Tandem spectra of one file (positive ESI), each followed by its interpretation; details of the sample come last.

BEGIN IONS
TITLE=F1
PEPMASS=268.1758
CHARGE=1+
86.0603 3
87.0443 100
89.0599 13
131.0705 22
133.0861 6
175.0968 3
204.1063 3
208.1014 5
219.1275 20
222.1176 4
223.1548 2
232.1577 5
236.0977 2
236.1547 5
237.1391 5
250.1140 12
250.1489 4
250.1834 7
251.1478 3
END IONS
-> C11H26NO6+; most likely C11H22O6 as [M+NH4]+. No structure assigned. This scan alone may not settle the call. Confidence 0.88. RT 213 s.
Structure candidates for C11H22O6 [M+NH4]+, most likely first: COCCOCCOCCOCCOCC=O: 0.19 | methyl 3-[2-[2-(2-methoxyethoxy)ethoxy]ethoxy]propanoate, COCCOCCOCCOCCC(=O)OC: 0.12 | something else: 0.69
Fragment ions: 133.0861 C6H13O3+ (loss of C5H13NO3) | 131.0705 C6H11O3+ (loss of C5H15NO3) | 89.0599 C4H9O2+ (loss of C7H17NO4) | 87.0443 C4H7O2+ (loss of C7H19NO4)

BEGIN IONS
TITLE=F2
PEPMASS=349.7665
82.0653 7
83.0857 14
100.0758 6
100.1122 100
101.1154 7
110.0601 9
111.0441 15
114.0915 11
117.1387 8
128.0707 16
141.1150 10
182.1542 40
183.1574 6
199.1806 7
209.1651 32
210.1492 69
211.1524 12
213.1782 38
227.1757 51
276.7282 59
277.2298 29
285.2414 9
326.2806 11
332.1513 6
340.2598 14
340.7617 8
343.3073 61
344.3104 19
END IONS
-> By mass alone: 128.0707 C6H10NO2+, 117.1387 C6H17N2+, 114.0915 C6H12NO+, 111.0441 C6H7O2+, 110.0601 C6H8NO+, 100.1122 C6H14N+, 100.0758 C5H10NO+, 83.0857 C6H11+, 82.0653 C5H8N+. RT 279 s.

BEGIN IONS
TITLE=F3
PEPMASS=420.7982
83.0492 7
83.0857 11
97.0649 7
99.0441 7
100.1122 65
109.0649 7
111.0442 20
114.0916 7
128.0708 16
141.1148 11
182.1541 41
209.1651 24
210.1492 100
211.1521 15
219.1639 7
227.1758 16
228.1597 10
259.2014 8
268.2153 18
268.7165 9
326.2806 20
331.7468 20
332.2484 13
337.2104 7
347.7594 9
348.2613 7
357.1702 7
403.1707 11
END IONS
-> By mass alone: 128.0708 C6H10NO2+, 114.0916 C6H12NO+, 111.0442 C6H7O2+, 109.0649 C7H9O+, 100.1122 C6H14N+, 99.0441 C5H7O2+, 97.0649 C6H9O+, 83.0857 C6H11+, 83.0492 C5H7O+. RT 381 s.

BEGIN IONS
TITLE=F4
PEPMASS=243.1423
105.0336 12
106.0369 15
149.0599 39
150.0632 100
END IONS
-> Best ion formula, uncertain: C12H20NO4+. The selected precursor is its M+1 isotope peak. RT 455 s.

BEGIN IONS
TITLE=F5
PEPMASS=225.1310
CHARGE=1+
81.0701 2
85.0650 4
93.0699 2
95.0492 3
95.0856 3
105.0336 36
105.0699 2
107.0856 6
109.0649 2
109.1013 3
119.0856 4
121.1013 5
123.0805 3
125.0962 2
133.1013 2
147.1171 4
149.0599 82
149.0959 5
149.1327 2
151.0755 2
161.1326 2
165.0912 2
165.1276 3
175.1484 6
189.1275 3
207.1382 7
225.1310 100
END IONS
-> By mass alone: 149.0959 C10H13O+, 121.1013 C9H13+, 107.0856 C8H11+, 85.0650 C5H9O+. RT 466 s.

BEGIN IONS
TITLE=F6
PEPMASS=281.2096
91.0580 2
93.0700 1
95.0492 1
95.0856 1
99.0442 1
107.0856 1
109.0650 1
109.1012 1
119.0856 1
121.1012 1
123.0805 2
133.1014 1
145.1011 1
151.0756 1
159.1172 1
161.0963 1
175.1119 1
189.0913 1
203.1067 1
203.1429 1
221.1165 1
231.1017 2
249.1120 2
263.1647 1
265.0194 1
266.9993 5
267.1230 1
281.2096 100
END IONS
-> By mass alone: 133.1014 C10H13+, 123.0805 C8H11O+, 121.1012 C9H13+, 119.0856 C9H11+, 109.1012 C8H13+, 109.0650 C7H9O+, 107.0856 C8H11+, 99.0442 C5H7O2+, 95.0856 C7H11+, 95.0492 C6H7O+, 93.0700 C7H9+. RT 483 s.

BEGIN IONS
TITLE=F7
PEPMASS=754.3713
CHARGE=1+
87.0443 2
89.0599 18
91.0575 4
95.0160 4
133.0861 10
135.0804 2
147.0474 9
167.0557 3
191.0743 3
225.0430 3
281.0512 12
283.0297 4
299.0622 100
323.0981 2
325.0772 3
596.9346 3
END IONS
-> By mass alone: 133.0861 C6H13O3+, 89.0599 C4H9O2+. RT 658 s.

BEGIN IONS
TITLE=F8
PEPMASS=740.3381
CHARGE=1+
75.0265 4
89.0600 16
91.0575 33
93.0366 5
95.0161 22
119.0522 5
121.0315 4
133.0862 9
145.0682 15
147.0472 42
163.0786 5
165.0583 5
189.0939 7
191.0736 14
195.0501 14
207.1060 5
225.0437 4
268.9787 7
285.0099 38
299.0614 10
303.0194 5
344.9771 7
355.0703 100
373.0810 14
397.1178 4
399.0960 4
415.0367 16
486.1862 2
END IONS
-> By mass alone: 133.0862 C6H13O3+, 89.0600 C4H9O2+. RT 683 s.

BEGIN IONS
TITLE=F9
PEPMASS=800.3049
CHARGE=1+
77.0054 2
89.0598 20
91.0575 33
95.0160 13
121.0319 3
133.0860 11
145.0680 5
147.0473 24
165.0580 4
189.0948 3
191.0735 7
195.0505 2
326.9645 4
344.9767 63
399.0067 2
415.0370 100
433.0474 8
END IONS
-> By mass alone: 133.0860 C6H13O3+, 89.0598 C4H9O2+. RT 684 s.

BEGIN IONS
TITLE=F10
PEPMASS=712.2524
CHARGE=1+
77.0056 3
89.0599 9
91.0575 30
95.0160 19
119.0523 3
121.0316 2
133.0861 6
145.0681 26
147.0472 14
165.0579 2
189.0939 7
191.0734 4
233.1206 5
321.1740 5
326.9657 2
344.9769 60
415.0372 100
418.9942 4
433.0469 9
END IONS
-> By mass alone: 133.0861 C6H13O3+, 89.0599 C4H9O2+. RT 686 s.

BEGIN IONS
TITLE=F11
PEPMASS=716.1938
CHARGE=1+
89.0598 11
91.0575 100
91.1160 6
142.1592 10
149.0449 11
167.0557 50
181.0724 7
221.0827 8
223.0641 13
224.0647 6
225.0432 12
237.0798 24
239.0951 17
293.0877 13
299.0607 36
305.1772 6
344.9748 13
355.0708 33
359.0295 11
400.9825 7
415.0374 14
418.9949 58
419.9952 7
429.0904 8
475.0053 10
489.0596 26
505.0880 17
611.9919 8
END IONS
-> Reads as siloxane background ion. This scan alone may not settle the call. Confidence 0.93. RT 700 s.

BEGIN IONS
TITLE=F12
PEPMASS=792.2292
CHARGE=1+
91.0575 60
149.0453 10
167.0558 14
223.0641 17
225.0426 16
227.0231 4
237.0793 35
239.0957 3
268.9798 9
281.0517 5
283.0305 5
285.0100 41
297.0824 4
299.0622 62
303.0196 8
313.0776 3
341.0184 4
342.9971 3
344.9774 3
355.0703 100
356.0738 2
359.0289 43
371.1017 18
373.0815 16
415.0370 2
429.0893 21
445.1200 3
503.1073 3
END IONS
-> Reads as siloxane background ion. Confidence 0.95. RT 743 s.

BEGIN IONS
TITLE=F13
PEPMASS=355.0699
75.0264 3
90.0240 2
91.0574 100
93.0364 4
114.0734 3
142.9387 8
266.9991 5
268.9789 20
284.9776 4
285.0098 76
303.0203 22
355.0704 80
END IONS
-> Reads as siloxane background ion. Confidence 0.95. RT 771 s.

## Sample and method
Source given for the study: environmental samples
MS platform: Q Exactive
Preparation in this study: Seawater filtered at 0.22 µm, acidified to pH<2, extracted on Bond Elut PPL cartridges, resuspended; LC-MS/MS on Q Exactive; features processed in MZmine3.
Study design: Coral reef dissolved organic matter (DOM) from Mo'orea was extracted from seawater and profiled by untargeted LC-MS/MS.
Setting: coral reef, Mo'orea
Material: seawater DOM (PPL extract)
Method: Q Exactive LC-MS/MS, PPL extract
Dataset: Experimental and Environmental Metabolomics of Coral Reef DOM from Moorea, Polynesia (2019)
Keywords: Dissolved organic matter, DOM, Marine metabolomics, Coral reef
